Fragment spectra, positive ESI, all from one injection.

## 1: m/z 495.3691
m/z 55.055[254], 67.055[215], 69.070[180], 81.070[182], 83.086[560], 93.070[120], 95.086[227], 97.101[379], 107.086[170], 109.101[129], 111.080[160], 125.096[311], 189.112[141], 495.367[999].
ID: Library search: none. Tentative formulas, best first: C29H51O6+ (97% of fragment height); C30H47N4O2+ (89% of fragment height). By mass alone: 125.096 C8H13O+, 111.080 C7H11O+, 109.101 C8H13+, 107.086 C8H11+, 97.101 C7H13+, 95.086 C7H11+, 93.070 C7H9+, 83.086 C6H11+, 81.070 C6H9+, 69.070 C5H9+, 67.055 C5H7+, 55.055 C4H7+. RT 499 s.

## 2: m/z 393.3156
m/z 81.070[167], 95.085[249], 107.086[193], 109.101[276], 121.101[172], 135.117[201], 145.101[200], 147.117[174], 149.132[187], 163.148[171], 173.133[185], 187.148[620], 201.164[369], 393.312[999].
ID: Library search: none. Tentative formulas, best first: C28H41O+ (100% of fragment height). Under C28H41O+: assigned ions: 201.164 C15H21+, 187.148 C14H19+, 173.133 C13H17+, 163.148 C12H19+, 149.132 C11H17+, 147.117 C11H15+, 135.117 C10H15+, 109.101 C8H13+, 107.086 C8H11+, 95.085 C7H11+, 81.070 C6H9+. RT 487 s.

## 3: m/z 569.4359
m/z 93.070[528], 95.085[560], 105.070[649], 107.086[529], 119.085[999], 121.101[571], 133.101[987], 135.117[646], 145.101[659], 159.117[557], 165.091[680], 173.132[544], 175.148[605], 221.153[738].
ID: [M+H]+ of C40H56O2; probably Zeaxanthin, CC(C=CC=C(C)C=CC1=C(C)CC(O)CC1(C)C)=CC=CC=C(C)C=CC=C(C)C=CC1=C(C)CC(O)CC1(C)C or a near isomer. RT 491 s.
Fragment ions: 93.070 C7H9+ | 95.085 C7H11+ | 105.070 C8H9+ | 107.086 C8H11+ | 119.085 C9H11+ | 135.117 C10H15+ | 159.117 C12H15+ | 165.091 C10H13O2+ | 173.132 C13H17+ | 175.148 C13H19+ | 221.153 C14H21O2+
Chance of each structure for C40H56O2 [M+H]+: Zeaxanthin, CC(C=CC=C(C)C=CC1=C(C)CC(O)CC1(C)C)=CC=CC=C(C)C=CC=C(C)C=CC1=C(C)CC(O)CC1(C)C 0.42 | Isozeaxanthin, CC(C=CC=C(C)C=CC1=C(C)C(O)CCC1(C)C)=CC=CC=C(C)C=CC=C(C)C=CC1=C(C)C(O)CCC1(C)C 0.03 | other 0.55

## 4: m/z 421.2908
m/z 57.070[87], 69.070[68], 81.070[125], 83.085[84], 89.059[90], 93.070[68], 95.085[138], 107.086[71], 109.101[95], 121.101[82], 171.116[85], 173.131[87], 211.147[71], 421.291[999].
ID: Best ion formula, uncertain: C23H42NaO5+. RT 493 s.
Fragment ions: 57.070 C4H9+ | 69.070 C5H9+ | 81.070 C6H9+ | 83.085 C6H11+ | 93.070 C7H9+ | 95.085 C7H11+ | 107.086 C8H11+ | 109.101 C8H13+ | 171.116 C13H15+ | 421.291 C23H42NaO5+ (precursor)

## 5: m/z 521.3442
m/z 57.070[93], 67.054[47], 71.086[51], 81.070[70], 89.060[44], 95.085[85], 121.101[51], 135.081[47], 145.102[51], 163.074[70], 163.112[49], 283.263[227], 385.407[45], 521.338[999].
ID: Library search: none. No confident formula. By mass alone: 163.112 C11H15O+, 135.081 C9H11O+, 95.085 C7H11+, 81.070 C6H9+, 71.086 C5H11+, 67.054 C5H7+, 57.070 C4H9+. RT 495 s.

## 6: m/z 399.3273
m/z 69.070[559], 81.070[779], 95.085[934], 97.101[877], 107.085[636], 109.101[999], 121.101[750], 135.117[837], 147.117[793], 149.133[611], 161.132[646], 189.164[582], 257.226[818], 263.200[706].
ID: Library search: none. No confident formula. By mass alone: 161.132 C12H17+, 149.133 C11H17+, 147.117 C11H15+, 135.117 C10H15+, 109.101 C8H13+, 107.085 C8H11+, 97.101 C7H13+, 95.085 C7H11+, 81.070 C6H9+, 69.070 C5H9+. RT 490 s.

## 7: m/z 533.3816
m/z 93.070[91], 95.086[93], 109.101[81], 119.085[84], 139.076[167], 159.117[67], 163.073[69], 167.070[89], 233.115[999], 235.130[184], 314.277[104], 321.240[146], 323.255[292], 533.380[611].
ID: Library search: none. No confident formula. By mass alone: 159.117 C12H15+, 139.076 C8H11O2+, 119.085 C9H11+, 109.101 C8H13+, 95.086 C7H11+, 93.070 C7H9+. RT 481 s.

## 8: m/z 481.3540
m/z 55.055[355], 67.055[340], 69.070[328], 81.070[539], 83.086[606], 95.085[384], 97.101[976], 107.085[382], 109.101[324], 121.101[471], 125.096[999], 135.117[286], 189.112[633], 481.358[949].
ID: Best ion formula, uncertain: C28H49O6+. RT 484 s.
Fragment ions: 55.055 C4H7+ | 67.055 C5H7+ | 69.070 C5H9+ | 81.070 C6H9+ | 83.086 C6H11+ | 95.085 C7H11+ | 97.101 C7H13+ | 107.085 C8H11+ | 109.101 C8H13+ | 125.096 C8H13O+ | 135.117 C10H15+ | 189.112 C9H17O4+ | 481.358 C28H49O6+ (precursor)

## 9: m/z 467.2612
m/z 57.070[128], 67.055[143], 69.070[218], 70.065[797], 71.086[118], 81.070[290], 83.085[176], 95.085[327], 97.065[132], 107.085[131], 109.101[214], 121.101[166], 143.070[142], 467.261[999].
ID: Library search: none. No confident formula. By mass alone: 143.070 C7H11O3+, 109.101 C8H13+, 107.085 C8H11+, 97.065 C6H9O+, 95.085 C7H11+, 83.085 C6H11+, 81.070 C6H9+, 71.086 C5H11+, 70.065 C4H8N+, 69.070 C5H9+, 67.055 C5H7+. Commonly read as 70.065 (proline immonium), though other structures fit. RT 485 s.

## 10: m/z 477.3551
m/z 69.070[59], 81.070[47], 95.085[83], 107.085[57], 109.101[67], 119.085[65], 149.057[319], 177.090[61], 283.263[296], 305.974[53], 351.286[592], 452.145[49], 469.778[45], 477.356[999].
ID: Best ion formula, uncertain: C27H50NaO5+. This ion alone may not settle the call. RT 498 s.
Fragment ions: 69.070 C5H9+ | 81.070 C6H9+ | 95.085 C7H11+ | 107.085 C8H11+ | 109.101 C8H13+ | 119.085 C9H11+ | 149.057 C7H10NaO2+ | 177.090 C11H13O2+ | 283.263 C18H35O2+ | 351.286 C20H40NaO3+ | 477.356 C27H50NaO5+ (precursor)

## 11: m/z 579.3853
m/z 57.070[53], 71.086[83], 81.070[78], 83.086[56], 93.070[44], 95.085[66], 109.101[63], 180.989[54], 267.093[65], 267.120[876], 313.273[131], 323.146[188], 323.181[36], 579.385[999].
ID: Best ion formula, uncertain: C31H56NaO8+. RT 502 s.
Fragment ions: 57.070 C4H9+ | 71.086 C5H11+ | 81.070 C6H9+ | 83.086 C6H11+ | 93.070 C7H9+ | 95.085 C7H11+ | 109.101 C8H13+ | 267.120 C12H20NaO5+ | 313.273 C19H37O3+ | 323.146 C15H24NaO6+ | 579.385 C31H56NaO8+ (precursor)

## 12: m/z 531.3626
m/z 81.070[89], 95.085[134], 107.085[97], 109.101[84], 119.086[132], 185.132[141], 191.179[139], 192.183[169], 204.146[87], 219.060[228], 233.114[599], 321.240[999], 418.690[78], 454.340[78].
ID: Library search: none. No confident formula. By mass alone: 119.086 C9H11+, 109.101 C8H13+, 107.085 C8H11+, 95.085 C7H11+, 81.070 C6H9+. RT 494 s.

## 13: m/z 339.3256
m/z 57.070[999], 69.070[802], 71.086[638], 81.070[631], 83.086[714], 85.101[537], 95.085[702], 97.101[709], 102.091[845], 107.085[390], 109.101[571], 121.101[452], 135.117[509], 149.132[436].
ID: [M+H-H2O]+ of C22H44O3; a weak lead is 8-hydroxydocosanoic acid, CCCCCCCCCCCCCCC(O)CCCCCCC(=O)O or something close to it. RT 493 s.
Fragment ions: 57.070 C4H9+ | 69.070 C5H9+ | 71.086 C5H11+ | 81.070 C6H9+ | 83.086 C6H11+ | 85.101 C6H13+ | 95.085 C7H11+ | 97.101 C7H13+ | 107.085 C8H11+ | 109.101 C8H13+ | 135.117 C10H15+ | 149.132 C11H17+

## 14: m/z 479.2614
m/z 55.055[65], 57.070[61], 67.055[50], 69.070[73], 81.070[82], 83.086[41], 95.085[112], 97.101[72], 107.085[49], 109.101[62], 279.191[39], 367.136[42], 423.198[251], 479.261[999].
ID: Best ion formula, uncertain: C24H40NaO8+. RT 487 s.
Fragment ions: 55.055 C4H7+ | 57.070 C4H9+ | 67.055 C5H7+ | 69.070 C5H9+ | 81.070 C6H9+ | 83.086 C6H11+ | 95.085 C7H11+ | 97.101 C7H13+ | 107.085 C8H11+ | 109.101 C8H13+ | 367.136 C16H24NaO8+ | 423.198 C20H32NaO8+ | 479.261 C24H40NaO8+ (precursor)

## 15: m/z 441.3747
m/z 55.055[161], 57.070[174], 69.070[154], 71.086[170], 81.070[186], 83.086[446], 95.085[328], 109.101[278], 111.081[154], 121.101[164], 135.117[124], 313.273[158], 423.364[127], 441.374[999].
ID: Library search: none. No confident formula. Mass differences fit H2O to 423.364. By mass alone: 135.117 C10H15+, 111.081 C7H11O+, 109.101 C8H13+, 95.085 C7H11+, 83.086 C6H11+, 81.070 C6H9+, 71.086 C5H11+, 69.070 C5H9+, 55.055 C4H7+. RT 499 s.

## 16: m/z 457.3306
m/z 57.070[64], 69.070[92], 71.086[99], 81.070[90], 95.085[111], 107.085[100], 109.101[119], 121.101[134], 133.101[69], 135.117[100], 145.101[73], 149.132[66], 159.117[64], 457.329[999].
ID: Ion formula C29H45O4+; adduct and structure open. This scan alone may not settle the call. RT 501 s.
Fragment ions: 57.070 C4H9+ | 69.070 C5H9+ | 71.086 C5H11+ | 81.070 C6H9+ | 95.085 C7H11+ | 107.085 C8H11+ | 109.101 C8H13+ | 135.117 C10H15+ | 149.132 C11H17+ | 159.117 C12H15+ | 457.329 C29H45O4+ (precursor)

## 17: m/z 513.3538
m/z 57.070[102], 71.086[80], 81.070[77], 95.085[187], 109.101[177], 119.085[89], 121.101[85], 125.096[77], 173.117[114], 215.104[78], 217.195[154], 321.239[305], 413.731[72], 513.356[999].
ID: Likely formula C30H50O5 ([M+Na]+, ion C30H50NaO5+). This scan alone may not settle the call. RT 491 s.
Fragment ions: 57.070 C4H9+ | 71.086 C5H11+ | 81.070 C6H9+ | 95.085 C7H11+ | 109.101 C8H13+ | 119.085 C9H11+ | 125.096 C8H13O+ | 173.117 C9H17O3+ | 215.104 C12H16NaO2+ | 217.195 C16H25+ | 321.239 C18H34NaO3+ | 513.356 C30H50NaO5+ (precursor)

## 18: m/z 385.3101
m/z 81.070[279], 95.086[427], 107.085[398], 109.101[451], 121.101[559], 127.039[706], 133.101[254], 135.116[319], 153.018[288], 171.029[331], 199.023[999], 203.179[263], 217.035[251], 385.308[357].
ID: Ion formula C26H41O2+; adduct and structure open. This scan alone may not settle the call. RT 482 s.
Fragment ions: 81.070 C6H9+ | 95.086 C7H11+ | 107.085 C8H11+ | 109.101 C8H13+ | 135.116 C10H15+ | 203.179 C15H23+ | 385.308 C26H41O2+ (precursor)

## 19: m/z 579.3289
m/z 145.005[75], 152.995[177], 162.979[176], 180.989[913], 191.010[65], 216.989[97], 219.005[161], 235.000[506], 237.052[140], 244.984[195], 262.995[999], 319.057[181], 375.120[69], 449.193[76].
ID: Best ion formula, uncertain: C28H52O10P+. RT 483 s.
Fragment ions: 145.005 C5H6O3P+ | 152.995 C3H6O5P+ | 162.979 C4H4O5P+ | 180.989 C4H6O6P+ | 191.010 C6H8O5P+ | 216.989 C7H6O6P+ | 219.005 C7H8O6P+ | 235.000 C7H8O7P+ | 237.052 C8H14O6P+ | 244.984 C8H6O7P+ | 262.995 C8H8O8P+ | 449.193 C20H34O9P+

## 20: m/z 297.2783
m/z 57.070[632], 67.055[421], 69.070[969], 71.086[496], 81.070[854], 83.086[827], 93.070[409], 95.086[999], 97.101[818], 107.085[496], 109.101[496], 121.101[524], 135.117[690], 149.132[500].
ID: A weak lead: FA 18:1 methyl ester, C19H36O2, [M+H]+. RT 496 s.
Fragment ions: 57.070 C4H9+ | 67.055 C5H7+ | 69.070 C5H9+ | 71.086 C5H11+ | 81.070 C6H9+ | 83.086 C6H11+ | 93.070 C7H9+ | 95.086 C7H11+ | 97.101 C7H13+ | 107.085 C8H11+ | 109.101 C8H13+ | 135.117 C10H15+ | 149.132 C11H17+

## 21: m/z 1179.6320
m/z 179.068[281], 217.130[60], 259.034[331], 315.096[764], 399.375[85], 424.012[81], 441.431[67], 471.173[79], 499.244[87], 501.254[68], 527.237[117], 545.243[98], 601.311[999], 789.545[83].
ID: Likely formula C28H51O10P ([2M+Na]+, ion C56H102NaO20P2+). This ion alone may not settle the call. RT 485 s.
Fragment ions: 179.068 C8H12NaO3+ | 259.034 C8H13NaO6P+ | 315.096 C12H21NaO6P+ | 441.431 C28H57O3+ | 471.173 C36H23O+

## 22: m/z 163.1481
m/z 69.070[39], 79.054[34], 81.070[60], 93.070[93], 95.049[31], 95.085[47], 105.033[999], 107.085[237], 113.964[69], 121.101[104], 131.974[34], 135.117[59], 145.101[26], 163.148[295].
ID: Best ion formula, uncertain: C12H19+. Some main peaks are unassigned, so the spectrum may be mixed. RT 489 s.

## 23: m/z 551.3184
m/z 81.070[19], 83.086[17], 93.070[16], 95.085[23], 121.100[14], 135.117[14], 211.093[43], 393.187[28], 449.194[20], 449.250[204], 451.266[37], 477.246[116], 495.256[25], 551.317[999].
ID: Likely formula C28H48O9 ([M+Na]+, ion C28H48NaO9+). This ion alone may not settle the call. RT 495 s.
Fragment ions: 81.070 C6H9+ | 83.086 C6H11+ | 93.070 C7H9+ | 95.085 C7H11+ | 135.117 C10H15+ | 211.093 C9H16NaO4+ | 393.187 C19H30NaO7+ | 449.250 C23H38NaO7+ | 451.266 C23H40NaO7+ | 477.246 C24H38NaO8+ | 495.256 C24H40NaO9+ | 551.317 C28H48NaO9+ (precursor)

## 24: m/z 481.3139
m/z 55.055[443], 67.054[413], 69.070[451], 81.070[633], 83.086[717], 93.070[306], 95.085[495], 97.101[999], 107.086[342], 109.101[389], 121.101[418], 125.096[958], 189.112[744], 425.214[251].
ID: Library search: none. No confident formula. By mass alone: 125.096 C8H13O+, 109.101 C8H13+, 107.086 C8H11+, 97.101 C7H13+, 95.085 C7H11+, 93.070 C7H9+, 83.086 C6H11+, 81.070 C6H9+, 69.070 C5H9+, 67.054 C5H7+, 55.055 C4H7+. RT 483 s.

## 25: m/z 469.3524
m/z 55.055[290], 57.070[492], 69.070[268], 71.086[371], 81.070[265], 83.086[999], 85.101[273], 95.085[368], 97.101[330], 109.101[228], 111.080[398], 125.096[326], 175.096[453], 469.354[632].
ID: Best ion formula, uncertain: C27H49O6+. RT 493 s.
Fragment ions: 55.055 C4H7+ | 57.070 C4H9+ | 69.070 C5H9+ | 71.086 C5H11+ | 81.070 C6H9+ | 83.086 C6H11+ | 85.101 C6H13+ | 95.085 C7H11+ | 97.101 C7H13+ | 109.101 C8H13+ | 111.080 C7H11O+ | 125.096 C8H13O+ | 175.096 C8H15O4+ | 469.354 C27H49O6+ (precursor)

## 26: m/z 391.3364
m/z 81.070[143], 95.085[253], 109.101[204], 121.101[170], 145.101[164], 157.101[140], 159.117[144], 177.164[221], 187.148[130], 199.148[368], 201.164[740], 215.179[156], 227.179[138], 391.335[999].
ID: Best ion formula, uncertain: C29H43+. This ion alone may not settle the call. RT 489 s.
Fragment ions: 81.070 C6H9+ | 95.085 C7H11+ | 109.101 C8H13+ | 157.101 C12H13+ | 159.117 C12H15+ | 177.164 C13H21+ | 187.148 C14H19+ | 199.148 C15H19+ | 201.164 C15H21+ | 215.179 C16H23+ | 227.179 C17H23+ | 391.335 C29H43+ (precursor)

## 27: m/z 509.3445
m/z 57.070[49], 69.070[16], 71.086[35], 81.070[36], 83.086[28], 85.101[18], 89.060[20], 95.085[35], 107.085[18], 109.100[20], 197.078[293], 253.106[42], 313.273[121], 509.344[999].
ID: Likely formula C27H50O7 ([M+Na]+, ion C27H50NaO7+). RT 496 s.
Fragment ions: 57.070 C4H9+ | 69.070 C5H9+ | 71.086 C5H11+ | 81.070 C6H9+ | 83.086 C6H11+ | 85.101 C6H13+ | 95.085 C7H11+ | 107.085 C8H11+ | 109.100 C8H13+ | 197.078 C8H14NaO4+ | 313.273 C19H37O3+ | 509.344 C27H50NaO7+ (precursor)

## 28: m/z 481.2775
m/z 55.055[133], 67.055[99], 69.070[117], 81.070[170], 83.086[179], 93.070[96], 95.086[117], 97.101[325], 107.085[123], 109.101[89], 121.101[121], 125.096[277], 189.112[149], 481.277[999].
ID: Likely formula C24H42O8 ([M+Na]+, ion C24H42NaO8+). This ion alone may not settle the call. RT 484 s.
Fragment ions: 55.055 C4H7+ | 67.055 C5H7+ | 69.070 C5H9+ | 81.070 C6H9+ | 83.086 C6H11+ | 93.070 C7H9+ | 95.086 C7H11+ | 97.101 C7H13+ | 107.085 C8H11+ | 109.101 C8H13+ | 125.096 C8H13O+ | 189.112 C9H17O4+ | 481.277 C24H42NaO8+ (precursor)

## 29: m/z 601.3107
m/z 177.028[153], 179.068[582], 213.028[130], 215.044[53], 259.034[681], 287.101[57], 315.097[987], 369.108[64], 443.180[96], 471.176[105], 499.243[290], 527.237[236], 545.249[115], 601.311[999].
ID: Likely formula C28H51O10P ([M+Na]+, ion C28H51NaO10P+). RT 483 s.
Fragment ions: 177.028 C4H11NaO4P+ | 179.068 C8H12NaO3+ | 213.028 C7H11NaO4P+ | 215.044 C7H13NaO4P+ | 259.034 C8H13NaO6P+ | 287.101 C11H21NaO5P+ | 315.097 C12H21NaO6P+ | 369.108 C15H23NaO7P+ | 443.180 C19H33NaO8P+ | 471.176 C20H33NaO9P+ | 499.243 C23H41NaO8P+ | 527.237 C24H41NaO9P+ | 545.249 C24H43NaO10P+ | 601.311 C28H51NaO10P+ (precursor)

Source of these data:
Source given for the study: environmental samples
Mass spectrometer: Q Exactive
Method: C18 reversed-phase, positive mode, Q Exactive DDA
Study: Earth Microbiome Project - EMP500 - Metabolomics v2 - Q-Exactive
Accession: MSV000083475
